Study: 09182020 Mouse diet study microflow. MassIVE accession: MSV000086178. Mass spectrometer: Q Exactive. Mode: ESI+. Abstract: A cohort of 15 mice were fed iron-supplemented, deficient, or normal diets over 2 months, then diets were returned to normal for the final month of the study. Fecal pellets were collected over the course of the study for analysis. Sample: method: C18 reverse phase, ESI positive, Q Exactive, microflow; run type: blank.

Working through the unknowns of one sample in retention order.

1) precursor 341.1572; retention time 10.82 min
95.086=29 <C7H11+>
97.065=63 <C6H9O+>
109.101=33 <C8H13+>
111.081=20 <C7H11O+>
113.060=29 <C6H9O2+>
115.075=34 <C6H11O2+>
121.101=21
123.042=311
123.080=52
123.117=21
125.021=23 <C4H6NaO3+>
137.057=291
165.053=30 <C7H10NaO3+>
169.085=20
181.083=82 <C8H14NaO3+>
183.063=215 <C7H12NaO4+>
193.084=91 <C9H14NaO3+>
195.098=27
197.080=49 <C8H14NaO4+>
205.120=21 <C11H18NaO2+>
207.098=26
209.079=393 <C9H14NaO4+>
211.094=198 <C9H16NaO4+>
237.111=24 <C11H18NaO4+>
253.104=38
255.121=40 <C11H20NaO5+ (C4H6O2 lost)>
267.120=72
341.157=1000 <C15H26NaO7+ precursor>
Best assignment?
Likely formula C15H26O7 ([M+Na]+, ion C15H26NaO7+). Estimated probability 0.73.

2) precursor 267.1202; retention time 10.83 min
95.086=20 <C7H11+>
97.065=16 <C6H9O+>
98.985=22
107.086=15 <C8H11+>
109.065=20 <C7H9O+>
109.102=30 <C8H13+>
112.150=15
121.101=29
123.042=99
123.081=54
123.117=18
125.097=16 <C8H13O+>
135.117=19 <C10H15+>
137.058=366
151.037=17 <C6H8NaO3+>
153.053=26 <C6H10NaO3+>
169.047=129 <C6H10NaO4+ (C6H10O lost)>
179.068=75 <C8H12NaO3+ (C4H8O2 lost)>
179.105=55 <C9H16NaO2+ (C3H4O3 lost)>
193.084=83 <C9H14NaO3+ (C3H6O2 lost)>
209.079=255 <C9H14NaO4+ (C3H6O lost)>
209.116=33 <C10H18NaO3+ (C2H2O2 lost)>
221.115=22 <C11H18NaO3+ (CH2O2 lost)>
249.109=43
267.121=1000 <C12H20NaO5+ precursor>
Identity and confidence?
Likely formula C12H20O5 ([M+Na]+, ion C12H20NaO5+). Estimated probability 0.71.

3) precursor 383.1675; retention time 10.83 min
121.063=126 <C6H10NaO+>
123.042=914
125.022=46 <C4H6NaO3+>
135.079=54 <C7H12NaO+>
137.057=1000
151.073=231 <C7H12NaO2+>
163.074=55 <C8H12NaO2+>
165.053=45 <C7H10NaO3+>
179.068=214 <C8H12NaO3+>
179.105=42 <C9H16NaO2+>
181.083=79
193.084=89 <C9H14NaO3+>
209.079=59 <C9H14NaO4+>
223.095=46 <C10H16NaO4+>
237.111=50 <C11H18NaO4+>
253.105=649 <C11H18NaO5+>
295.153=60 <C14H24NaO5+ (C3H4O3 lost)>
309.132=82 <C14H22NaO6+ (C3H6O2 lost)>
383.167=180 <C17H28NaO8+ precursor>
Annotation?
Likely formula C17H28O8 ([M+Na]+, ion C17H28NaO8+). Estimated probability 0.82.

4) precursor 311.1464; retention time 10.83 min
95.047=46 <C4H8NaO+>
95.086=44 <C7H11+>
97.065=59 <C6H9O+>
109.102=65 <C8H13+>
121.063=62 <C6H10NaO+>
123.042=640
123.081=68
123.117=31
125.021=38 <C4H6NaO3+>
137.057=337
138.065=49
163.073=79 <C8H12NaO2+>
165.052=35 <C7H10NaO3+>
179.068=99 <C8H12NaO3+>
181.084=559 <C8H14NaO3+>
193.084=98 <C9H14NaO3+>
195.099=172 <C9H16NaO3+>
197.079=36 <C8H14NaO4+>
221.116=48 <C11H18NaO3+ (C3H6O3 lost)>
223.094=39 <C10H16NaO4+ (C4H8O2 lost)>
235.131=47 <C12H20NaO3+ (C2H4O3 lost)>
237.110=312 <C11H18NaO4+ (C3H6O2 lost)>
251.127=66 <C12H20NaO4+ (C2H4O2 lost)>
252.133=37
253.104=76
253.141=52 <C12H22NaO4+ (C2H2O2 lost)>
270.279=44
311.146=1000 <C14H24NaO6+ precursor>
Best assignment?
Likely formula C14H24O6 ([M+Na]+, ion C14H24NaO6+). Estimated probability 0.85.

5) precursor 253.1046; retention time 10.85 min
123.042=1000
137.057=366
179.068=172 <C8H12NaO3+ (C3H6O2 lost)>
195.099=91 <C9H16NaO3+ (C2H2O2 lost)>
253.105=246 <C11H18NaO5+ precursor>
Annotation?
Likely formula C11H18O5 ([M+Na]+, ion C11H18NaO5+). Estimated probability 0.83.

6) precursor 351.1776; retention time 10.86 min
95.086=39 <C7H11+>
109.101=54 <C8H13+>
123.042=196
123.080=52
135.117=33 <C10H15+>
137.058=46
163.073=29 <C8H12NaO2+>
177.089=53 <C9H14NaO2+>
179.068=92 <C8H12NaO3+>
179.105=48 <C9H16NaO2+>
181.084=44 <C8H14NaO3+>
191.103=29
193.084=69 <C9H14NaO3+>
211.094=36 <C9H16NaO4+>
221.078=55
233.115=95 <C12H18NaO3+>
235.095=116 <C11H16NaO4+>
235.131=64 <C12H20NaO3+>
237.109=102
249.147=39 <C13H22NaO3+>
263.126=41 <C13H20NaO4+ (C4H8O2 lost)>
277.142=74 <C14H22NaO4+ (C3H6O2 lost)>
291.124=35
291.157=99
293.136=293 <C14H22NaO5+ (C3H6O lost)>
293.172=75
333.154=65
351.178=1000 <C17H28NaO6+ precursor>
What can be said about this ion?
Likely formula C17H28O6 ([M+Na]+, ion C17H28NaO6+). Estimated probability 0.84.

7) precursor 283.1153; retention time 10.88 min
89.060=81 <C4H9O2+>
93.070=67 <C7H9+>
95.086=145 <C7H11+>
97.065=109 <C6H9O+>
101.060=70 <C5H9O2+>
109.101=120 <C8H13+>
111.044=79 <C6H7O2+>
111.081=108 <C7H11O+>
113.060=111 <C6H9O2+>
115.076=116 <C6H11O2+>
123.042=130
123.081=430
133.086=67 <C6H13O3+>
135.117=67 <C10H15+>
137.058=143
137.096=141
139.074=68 <C6H12NaO2+>
153.053=146 <C6H10NaO3+>
167.070=68 <C9H11O3+>
169.086=66 <C9H13O3+>
195.100=80 <C9H16NaO3+ (C3H4O3 lost)>
209.079=408 <C9H14NaO4+ (C3H6O2 lost)>
225.074=103 <C9H14NaO5+ (C3H6O lost)>
242.248=83
247.169=67
265.180=93
265.214=56
283.115=1000 <C12H20NaO6+ precursor>
What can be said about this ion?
Best ion formula, uncertain: C12H20NaO6+. Estimated probability 0.87.
Candidates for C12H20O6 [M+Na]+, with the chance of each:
  1,2,3-tripropanoylglycerol, CCC(=O)OCC(COC(=O)CC)OC(=O)CC, p=0.14
  1-[2,3-bis(2-oxopropoxy)propoxy]propan-2-one, CC(=O)COCC(COCC(C)=O)OCC(C)=O, p=0.04
  not listed, p=0.82

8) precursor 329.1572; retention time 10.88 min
80.024=23
95.047=38 <C4H8NaO+>
97.065=22 <C6H9O+>
123.042=130
123.080=14
125.021=42 <C4H6NaO3+>
137.057=180
138.065=29
165.052=33 <C7H10NaO3+>
181.084=68 <C8H14NaO3+>
183.063=196 <C7H12NaO4+>
197.079=104 <C8H14NaO4+>
239.089=15 <C10H16NaO5+ (C4H10O2 lost)>
255.120=344 <C11H20NaO5+ (C3H6O2 lost)>
329.157=1000 <C14H26NaO7+ precursor>
Best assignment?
Likely formula C14H26O7 ([M+Na]+, ion C14H26NaO7+). Estimated probability 0.83.

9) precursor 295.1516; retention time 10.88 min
95.086=21 <C7H11+>
97.066=20 <C6H9O+>
109.102=37 <C8H13+>
123.042=334
123.081=38
125.021=20 <C4H6NaO3+>
137.057=102
137.097=21
163.073=28 <C8H12NaO2+>
165.088=48
177.089=92 <C9H14NaO2+>
179.068=142 <C8H12NaO3+>
179.104=63 <C9H16NaO2+>
181.084=86 <C8H14NaO3+>
195.099=167 <C9H16NaO3+>
207.100=39 <C10H16NaO3+ (C4H8O2 lost)>
207.137=24 <C11H20NaO2+ (C3H4O3 lost)>
221.116=55 <C11H18NaO3+ (C3H6O2 lost)>
223.094=42 <C10H16NaO4+ (C4H8O lost)>
235.130=112
237.110=409 <C11H18NaO4+ (C3H6O lost)>
237.148=27 <C12H22NaO3+ (C2H2O2 lost)>
254.109=24
277.142=27 <C14H22NaO4+ (H2O lost)>
295.153=1000 <C14H24NaO5+ precursor>
What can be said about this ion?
Likely formula C14H24O5 ([M+Na]+, ion C14H24NaO5+). Estimated probability 0.76.

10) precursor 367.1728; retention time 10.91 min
95.086=50 <C7H11+>
109.102=45 <C8H13+>
121.063=112 <C6H10NaO+>
123.042=661
123.081=86
125.021=58 <C4H6NaO3+>
135.078=57 <C7H12NaO+>
137.057=846
177.089=158 <C9H14NaO2+>
179.068=158 <C8H12NaO3+>
181.084=109 <C8H14NaO3+>
191.068=73 <C9H12NaO3+>
193.084=111 <C9H14NaO3+>
195.099=61 <C9H16NaO3+>
207.100=43 <C10H16NaO3+>
209.079=50 <C9H14NaO4+>
221.078=51 <C10H14NaO4+>
223.095=62 <C10H16NaO4+>
235.130=50
237.110=1000 <C11H18NaO4+>
251.126=63 <C12H20NaO4+>
293.136=166
293.169=48
307.152=64 <C15H24NaO5+ (C2H4O2 lost)>
309.131=81
309.167=64
326.341=138
367.172=728 <C17H28NaO7+ precursor>
What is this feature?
Likely formula C17H28O7 ([M+Na]+, ion C17H28NaO7+). Estimated probability 0.83.

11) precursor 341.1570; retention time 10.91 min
95.086=44 <C7H11+>
97.065=51 <C6H9O+>
99.044=21 <C5H7O2+>
109.065=26 <C7H9O+>
109.102=30 <C8H13+>
113.060=23 <C6H9O2+>
121.062=28 <C6H10NaO+>
121.101=33
123.042=276
123.081=48
137.057=296
153.052=22 <C6H10NaO3+>
163.073=35 <C8H12NaO2+>
165.052=22
179.069=24 <C8H12NaO3+>
181.084=80 <C8H14NaO3+>
183.063=206 <C7H12NaO4+>
193.084=85 <C9H14NaO3+>
193.121=23 <C10H18NaO2+>
197.079=45 <C8H14NaO4+>
209.078=301 <C9H14NaO4+>
211.094=225 <C9H16NaO4+>
223.094=21 <C10H16NaO4+>
237.111=32 <C11H18NaO4+>
253.104=29
255.119=42
267.120=87 <C12H20NaO5+ (C3H6O2 lost)>
341.157=1000 <C15H26NaO7+ precursor>
Identity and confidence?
Likely formula C15H26O7 ([M+Na]+, ion C15H26NaO7+). Estimated probability 0.74.

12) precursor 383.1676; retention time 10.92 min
121.063=140 <C6H10NaO+>
123.042=1000
123.080=48
137.057=881
151.073=239 <C7H12NaO2+>
163.073=49 <C8H12NaO2+>
165.052=41 <C7H10NaO3+>
179.068=195 <C8H12NaO3+>
181.083=68 <C8H14NaO3+>
193.084=103 <C9H14NaO3+>
223.094=44 <C10H16NaO4+>
237.110=46 <C11H18NaO4+>
251.126=49 <C12H20NaO4+>
253.105=592 <C11H18NaO5+>
295.151=63
309.131=93
383.166=194 <C17H28NaO8+ precursor>
What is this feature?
Likely formula C17H28O8 ([M+Na]+, ion C17H28NaO8+). Estimated probability 0.82.

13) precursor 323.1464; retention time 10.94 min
95.086=21 <C7H11+>
109.101=20 <C8H13+>
123.042=110
123.081=45
137.058=156
169.047=17 <C6H10NaO4+>
177.089=36 <C9H14NaO2+>
179.068=21 <C8H12NaO3+>
179.105=22 <C9H16NaO2+>
191.069=31 <C9H12NaO3+>
193.084=290 <C9H14NaO3+>
205.084=18 <C10H14NaO3+>
207.136=26 <C11H20NaO2+>
209.078=106
225.072=20
235.095=17 <C11H16NaO4+ (C4H8O2 lost)>
235.131=111 <C12H20NaO3+ (C3H4O3 lost)>
237.110=28 <C11H18NaO4+ (C4H6O2 lost)>
249.110=57 <C12H18NaO4+ (C3H6O2 lost)>
263.126=52 <C13H20NaO4+ (C2H4O2 lost)>
265.105=158 <C12H18NaO5+ (C3H6O lost)>
265.139=29
265.178=29
277.142=21 <C14H22NaO4+ (CH2O2 lost)>
282.104=17
282.137=21
305.138=20 <C15H22NaO5+ (H2O lost)>
323.147=1000 <C15H24NaO6+ precursor>
What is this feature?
Likely formula C15H24O6 ([M+Na]+, ion C15H24NaO6+). Estimated probability 0.85.

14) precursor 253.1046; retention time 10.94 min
123.042=1000
137.057=373
179.068=166 <C8H12NaO3+ (C3H6O2 lost)>
195.100=89 <C9H16NaO3+ (C2H2O2 lost)>
253.105=260 <C11H18NaO5+ precursor>
What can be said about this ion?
Likely formula C11H18O5 ([M+Na]+, ion C11H18NaO5+). Estimated probability 0.83.

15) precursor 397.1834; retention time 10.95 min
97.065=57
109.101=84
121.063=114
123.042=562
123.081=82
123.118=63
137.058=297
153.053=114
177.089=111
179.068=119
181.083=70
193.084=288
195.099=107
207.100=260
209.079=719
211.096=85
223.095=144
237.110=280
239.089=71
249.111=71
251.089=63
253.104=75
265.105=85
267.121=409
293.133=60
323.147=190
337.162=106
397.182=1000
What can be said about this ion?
Candidate ion formulas, none certain: C18H30NaO8+, score 0.29. Low-mass fragments fit 109.101 C8H13+, 97.065 C6H9O+.

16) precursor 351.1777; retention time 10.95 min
109.102=50 <C8H13+>
123.042=210
123.080=31
137.058=49
163.073=31 <C8H12NaO2+>
177.089=48 <C9H14NaO2+>
179.068=82 <C8H12NaO3+>
179.105=40 <C9H16NaO2+>
181.084=57 <C8H14NaO3+>
193.084=81 <C9H14NaO3+>
221.080=46 <C10H14NaO4+>
221.115=64 <C11H18NaO3+>
223.095=32 <C10H16NaO4+>
233.115=73 <C12H18NaO3+>
235.094=101 <C11H16NaO4+>
235.131=75 <C12H20NaO3+>
237.110=91
249.146=30
251.126=33 <C12H20NaO4+>
263.161=34
277.141=49
291.120=47
291.157=77 <C15H24NaO4+ (C2H4O2 lost)>
293.136=270 <C14H22NaO5+ (C3H6O lost)>
293.172=68 <C15H26NaO4+ (C2H2O2 lost)>
310.169=39
333.156=64
351.178=1000 <C17H28NaO6+ precursor>
What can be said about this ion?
Likely formula C17H28O6 ([M+Na]+, ion C17H28NaO6+). Estimated probability 0.84.

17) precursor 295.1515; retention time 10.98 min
97.065=18 <C6H9O+>
109.101=18 <C8H13+>
123.042=314
123.081=30
125.021=18 <C4H6NaO3+>
137.058=79
163.073=29 <C8H12NaO2+>
165.089=45 <C8H14NaO2+>
177.089=87 <C9H14NaO2+>
179.068=181 <C8H12NaO3+>
179.104=68 <C9H16NaO2+>
181.084=91 <C8H14NaO3+>
195.099=159 <C9H16NaO3+>
207.100=47 <C10H16NaO3+ (C4H8O2 lost)>
221.115=69 <C11H18NaO3+ (C3H6O2 lost)>
223.094=43 <C10H16NaO4+ (C4H8O lost)>
235.131=98 <C12H20NaO3+ (C2H4O2 lost)>
237.110=435 <C11H18NaO4+ (C3H6O lost)>
254.108=27
277.142=18 <C14H22NaO4+ (H2O lost)>
295.152=1000 <C14H24NaO5+ precursor>
Best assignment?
Likely formula C14H24O5 ([M+Na]+, ion C14H24NaO5+). Estimated probability 0.76.

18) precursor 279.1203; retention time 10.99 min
122.096=14
123.042=59
123.081=15
149.023=37 <C8H5O3+>
163.073=21 <C8H12NaO2+>
163.112=14 <C11H15O+>
165.090=16 <C8H14NaO2+>
177.090=16 <C9H14NaO2+>
191.104=39 <C10H16NaO2+ (C3H4O3 lost)>
193.083=20
205.084=22 <C10H14NaO3+ (C3H6O2 lost)>
219.100=39 <C11H16NaO3+ (C2H4O2 lost)>
221.080=20
221.115=337 <C11H18NaO3+ (C2H2O2 lost)>
221.151=21
238.113=38
261.109=17
279.121=1000 <C13H20NaO5+ precursor>
What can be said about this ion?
Likely formula C13H20O5 ([M+Na]+, ion C13H20NaO5+). Estimated probability 0.73.

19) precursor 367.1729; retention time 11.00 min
121.062=87 <C6H10NaO+>
123.042=622
125.022=52 <C4H6NaO3+>
137.057=749
163.073=68 <C8H12NaO2+>
165.053=49 <C7H10NaO3+>
177.089=107 <C9H14NaO2+>
179.068=148 <C8H12NaO3+>
181.084=92 <C8H14NaO3+>
193.084=108 <C9H14NaO3+>
195.100=50 <C9H16NaO3+>
207.100=43 <C10H16NaO3+>
209.078=89 <C9H14NaO4+>
237.110=1000 <C11H18NaO4+>
249.110=46
253.106=42 <C11H18NaO5+>
279.122=47 <C13H20NaO5+ (C4H8O2 lost)>
279.158=52 <C14H24NaO4+ (C3H4O3 lost)>
293.136=184
307.152=83 <C15H24NaO5+ (C2H4O2 lost)>
309.132=92 <C14H22NaO6+ (C3H6O lost)>
309.167=53
326.343=81
367.174=706 <C17H28NaO7+ precursor>
What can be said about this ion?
Likely formula C17H28O7 ([M+Na]+, ion C17H28NaO7+). Estimated probability 0.83.
